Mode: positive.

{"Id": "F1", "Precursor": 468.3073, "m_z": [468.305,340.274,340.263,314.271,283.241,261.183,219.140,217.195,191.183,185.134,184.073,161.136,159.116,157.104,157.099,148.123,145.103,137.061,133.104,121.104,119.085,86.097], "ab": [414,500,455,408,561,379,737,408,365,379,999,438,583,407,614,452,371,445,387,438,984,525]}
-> The ion is C22H47NO7P+. A better scan would help confirm this. RT = 8.4 min Energy setting: 15.

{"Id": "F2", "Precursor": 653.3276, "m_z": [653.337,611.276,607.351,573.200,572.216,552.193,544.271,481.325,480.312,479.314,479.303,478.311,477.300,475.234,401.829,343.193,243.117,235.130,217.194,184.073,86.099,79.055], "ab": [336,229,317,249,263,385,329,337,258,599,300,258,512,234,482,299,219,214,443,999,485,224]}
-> Mass differences fit C6H8O6 to 477.300. RT = 8.0 min Energy setting: 15.

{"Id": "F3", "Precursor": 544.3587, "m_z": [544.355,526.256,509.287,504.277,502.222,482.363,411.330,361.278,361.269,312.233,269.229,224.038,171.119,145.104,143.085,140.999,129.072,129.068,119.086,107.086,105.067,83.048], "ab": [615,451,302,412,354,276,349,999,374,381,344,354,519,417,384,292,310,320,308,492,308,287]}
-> No confident match or formula. RT = 7.9 min Energy setting: 15.

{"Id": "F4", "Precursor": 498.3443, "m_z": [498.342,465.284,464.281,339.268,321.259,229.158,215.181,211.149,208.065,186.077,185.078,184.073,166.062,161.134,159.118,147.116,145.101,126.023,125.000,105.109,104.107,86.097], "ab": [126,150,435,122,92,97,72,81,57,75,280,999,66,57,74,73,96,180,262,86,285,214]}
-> Not annotated. RT = 9.0 min Energy setting: 15.

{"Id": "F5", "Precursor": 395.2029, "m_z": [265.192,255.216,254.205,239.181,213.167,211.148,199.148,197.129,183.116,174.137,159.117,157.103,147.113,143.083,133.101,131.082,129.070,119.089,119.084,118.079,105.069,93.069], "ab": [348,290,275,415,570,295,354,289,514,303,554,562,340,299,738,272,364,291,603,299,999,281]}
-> Best ion formula, uncertain: C22H29F2O4+. RT = 7.7 min Energy setting: 15.

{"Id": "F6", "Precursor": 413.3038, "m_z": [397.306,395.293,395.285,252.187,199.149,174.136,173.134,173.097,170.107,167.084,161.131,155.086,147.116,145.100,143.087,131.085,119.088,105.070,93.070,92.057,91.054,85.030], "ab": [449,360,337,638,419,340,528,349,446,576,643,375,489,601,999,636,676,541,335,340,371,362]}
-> The ion is C27H41O3+. A better scan would help confirm this. RT = 7.9 min Energy setting: 15.

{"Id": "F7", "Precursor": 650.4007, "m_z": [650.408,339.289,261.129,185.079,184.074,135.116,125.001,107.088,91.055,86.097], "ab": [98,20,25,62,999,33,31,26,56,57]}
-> Likely the lipid PC 24:2;O2 (C32H61NO10P, [M]+). Estimated probability 0.88. RT = 9.1 min Energy setting: 15.
Assigned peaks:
86.097: C5H12N+
91.055: C7H7+
184.074: C5H15NO4P+
650.408: C32H61NO10P+ (precursor)

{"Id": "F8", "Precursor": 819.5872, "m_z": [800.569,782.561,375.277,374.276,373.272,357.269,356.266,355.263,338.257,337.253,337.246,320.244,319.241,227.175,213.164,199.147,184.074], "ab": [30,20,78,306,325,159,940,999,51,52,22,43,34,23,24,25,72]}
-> Best ion formula, uncertain: C48H81O10+. What was isolated is the M+2 isotope of that ion. RT = 7.6 min Energy setting: 15.

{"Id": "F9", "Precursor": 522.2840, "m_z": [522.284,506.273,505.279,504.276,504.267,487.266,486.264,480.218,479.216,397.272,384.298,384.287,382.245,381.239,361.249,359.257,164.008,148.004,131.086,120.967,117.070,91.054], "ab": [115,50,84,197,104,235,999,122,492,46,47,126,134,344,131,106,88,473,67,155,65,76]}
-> The ion is C26H45NNaO6S+. Class: Steroids and steroid derivatives. Estimated probability 0.99. RT = 8.2 min Energy setting: 15.
Candidates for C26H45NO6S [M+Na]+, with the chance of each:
Taurodeoxycholic acid, CC(CCC(=O)NCCS(=O)(=O)O)C1CCC2C3CCC4CC(O)CCC4(C)C3CC(O)C12C 0.12
other 0.88
Assigned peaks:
91.054: C7H7+
117.070: C9H9+
131.086: C10H11+
148.004: C2H7NNaO3S+
384.287: C23H39NNaO2+ (C3H6O4S lost)
397.272: C24H38NaO3+ (C2H7NO3S lost)
504.276: C26H43NNaO5S+ (H2O lost)
522.284: C26H45NNaO6S+ (precursor)

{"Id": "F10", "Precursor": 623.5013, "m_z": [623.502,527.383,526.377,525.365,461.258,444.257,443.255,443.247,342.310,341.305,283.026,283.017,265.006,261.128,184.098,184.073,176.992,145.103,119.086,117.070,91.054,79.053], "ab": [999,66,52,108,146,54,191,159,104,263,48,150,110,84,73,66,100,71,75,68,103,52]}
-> Not annotated. RT = 8.1 min Energy setting: 15.

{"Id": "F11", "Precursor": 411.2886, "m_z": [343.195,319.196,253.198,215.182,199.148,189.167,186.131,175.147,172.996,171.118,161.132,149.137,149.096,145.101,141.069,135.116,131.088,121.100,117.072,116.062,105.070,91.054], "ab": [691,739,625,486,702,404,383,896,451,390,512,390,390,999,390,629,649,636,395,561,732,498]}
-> Best ion formula, uncertain: C27H39O3+. The call may need more than this one scan. RT = 8.0 min Energy setting: 15.

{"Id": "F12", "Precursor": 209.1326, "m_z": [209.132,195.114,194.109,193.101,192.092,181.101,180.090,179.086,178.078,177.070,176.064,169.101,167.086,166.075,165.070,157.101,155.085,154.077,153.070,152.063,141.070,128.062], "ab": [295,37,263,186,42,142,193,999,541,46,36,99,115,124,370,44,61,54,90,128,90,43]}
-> Best ion formula, uncertain: C16H17+. Possibly formed in the source. Estimated probability 0.69. RT = 7.3 min Energy setting: 15.
Assigned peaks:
141.070: C11H9+ (C5H8 lost)
152.063: C12H8+•
153.070: C12H9+ (C4H8 lost)
155.085: C12H11+ (C4H6 lost)
157.101: C12H13+ (C4H4 lost)
165.070: C13H9+ (C3H8 lost)
167.086: C13H11+ (C3H6 lost)
169.101: C13H13+ (C3H4 lost)
179.086: C14H11+ (C2H6 lost)
181.101: C14H13+ (C2H4 lost)
193.101: C15H13+ (CH4 lost)
194.109: C15H14+•
209.132: C16H17+ (precursor)

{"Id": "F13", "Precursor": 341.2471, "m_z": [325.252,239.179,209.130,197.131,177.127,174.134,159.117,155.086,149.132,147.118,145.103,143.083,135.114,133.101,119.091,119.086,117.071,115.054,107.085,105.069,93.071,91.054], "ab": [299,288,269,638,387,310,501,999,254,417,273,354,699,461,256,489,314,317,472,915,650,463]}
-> Best ion formula, uncertain: C23H33O2+. Estimated probability 0.84. RT = 7.3 min Energy setting: 15.
Candidates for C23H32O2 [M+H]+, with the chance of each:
Medrogestone, CC(=O)C1(C)CCC2C3C=C(C)C4=CC(=O)CCC4(C)C3CCC21C 0.07
C#CC1(OC(C)=O)CCC2C3CCC4CC=CCC4(C)C3CCC21C 0.04
other 0.89
Assigned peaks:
91.054: C7H7+
93.071: C7H9+
105.069: C8H9+
107.085: C8H11+
115.054: C9H7+
117.071: C9H9+
119.086: C9H11+
133.101: C10H13+
155.086: C12H11+ (C11H22O2 lost)
159.117: C12H15+ (C11H18O2 lost)
177.127: C12H17O+ (C11H16O lost)

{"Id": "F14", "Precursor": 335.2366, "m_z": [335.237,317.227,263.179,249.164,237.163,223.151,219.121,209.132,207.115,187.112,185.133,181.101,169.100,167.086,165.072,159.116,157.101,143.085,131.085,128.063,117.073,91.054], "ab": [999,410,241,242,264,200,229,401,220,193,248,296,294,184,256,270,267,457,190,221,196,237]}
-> The ion is C24H31O+. Possibly formed in the source. Estimated probability 0.92. RT = 6.8 min Energy setting: 15.
Assigned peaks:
91.054: C7H7+
128.063: C10H8+•
157.101: C12H13+ (C12H18O lost)
159.116: C12H15+ (C12H16O lost)
167.086: C13H11+ (C11H20O lost)
181.101: C14H13+ (C10H18O lost)
185.133: C14H17+ (C10H14O lost)
187.112: C13H15O+ (C11H16 lost)
209.132: C16H17+ (C8H14O lost)
237.163: C18H21+ (C6H10O lost)
249.164: C19H21+ (C5H10O lost)
263.179: C20H23+ (C4H8O lost)
317.227: C24H29+ (H2O lost)
335.237: C24H31O+ (precursor)

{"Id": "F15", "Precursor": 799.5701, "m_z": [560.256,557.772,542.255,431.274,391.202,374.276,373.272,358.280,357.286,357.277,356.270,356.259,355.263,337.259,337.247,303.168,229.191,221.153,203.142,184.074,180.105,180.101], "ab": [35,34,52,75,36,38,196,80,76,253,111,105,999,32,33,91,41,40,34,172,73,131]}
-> Best ion formula, uncertain: C48H79O9+. This ion alone may not settle the call. Estimated probability 0.75. RT = 7.6 min Energy setting: 15.
Assigned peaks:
184.074: C9H12O4+•
221.153: C14H21O2+
355.263: C24H35O2+
431.274: C33H35+

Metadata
MS platform: Waters SYNAPT G2-S
